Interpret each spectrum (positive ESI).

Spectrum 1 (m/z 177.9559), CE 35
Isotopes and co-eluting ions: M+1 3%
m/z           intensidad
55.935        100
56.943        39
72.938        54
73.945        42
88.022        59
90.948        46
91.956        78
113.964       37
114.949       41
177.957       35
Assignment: Likely inorganic or metal-containing ion. Retention time: 112 s.

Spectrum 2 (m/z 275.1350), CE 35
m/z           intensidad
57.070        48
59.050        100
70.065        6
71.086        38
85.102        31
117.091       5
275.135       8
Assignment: Tentative composition C10H19N4O5+. The call may need more than this one scan. The spectrum may be mixed. Retention time: 112 s.
Peak assignments: 57.070 C4H9+ | 59.050 C3H7O+ | 70.065 C4H8N+ | 71.086 C5H11+ | 85.102 C6H13+ | 117.091 C6H13O2+ | 275.135 C10H19N4O5+ precursor

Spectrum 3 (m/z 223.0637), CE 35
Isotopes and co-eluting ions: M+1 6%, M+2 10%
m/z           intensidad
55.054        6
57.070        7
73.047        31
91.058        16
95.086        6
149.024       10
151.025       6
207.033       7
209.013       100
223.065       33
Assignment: Likely metal adduct ion. Retention time: 113 s.

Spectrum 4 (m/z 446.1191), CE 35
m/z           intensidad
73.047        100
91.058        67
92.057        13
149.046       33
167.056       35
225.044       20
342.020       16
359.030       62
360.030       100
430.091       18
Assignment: Likely siloxane background ion. Retention time: 113 s.

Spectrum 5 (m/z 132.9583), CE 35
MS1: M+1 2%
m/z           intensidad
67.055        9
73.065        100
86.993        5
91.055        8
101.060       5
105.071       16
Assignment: Formula: undetermined. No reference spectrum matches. Retention time: 113 s.

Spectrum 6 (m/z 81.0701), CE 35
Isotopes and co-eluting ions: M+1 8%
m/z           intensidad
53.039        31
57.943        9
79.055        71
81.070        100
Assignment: Tentative composition C6H9+. Retention time: 114 s.

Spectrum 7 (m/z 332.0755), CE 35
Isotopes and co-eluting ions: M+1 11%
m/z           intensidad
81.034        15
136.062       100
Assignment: [M+H]+ of C10H14N5O6P, probably Deoxyadenosine monophosphate, Nc1ncnc2c1ncn2C1CC(O)C(COP(=O)(O)O)O1. Retention time: 114 s.
Candidates for C10H14N5O6P [M+H]+, with the chance of each: 88% Deoxyadenosine monophosphate, Nc1ncnc2c1ncn2C1CC(O)C(COP(=O)(O)O)O1 | 12% other
Peak assignments: 81.034 C5H5O+ | 136.062 C5H6N5+ protonated adenine

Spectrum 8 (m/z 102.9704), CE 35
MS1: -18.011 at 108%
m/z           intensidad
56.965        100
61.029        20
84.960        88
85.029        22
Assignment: Likely inorganic or metal-containing ion. A better scan would help confirm this. Retention time: 115 s.

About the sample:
Species: Vibrio cholerae
Instrument: Thermo Fusion Orbitrap
Sample: genotype: wild type; material: bacterial cells; strain: N16961 background; method: rp pos; sample source: Bacterial origin
Project: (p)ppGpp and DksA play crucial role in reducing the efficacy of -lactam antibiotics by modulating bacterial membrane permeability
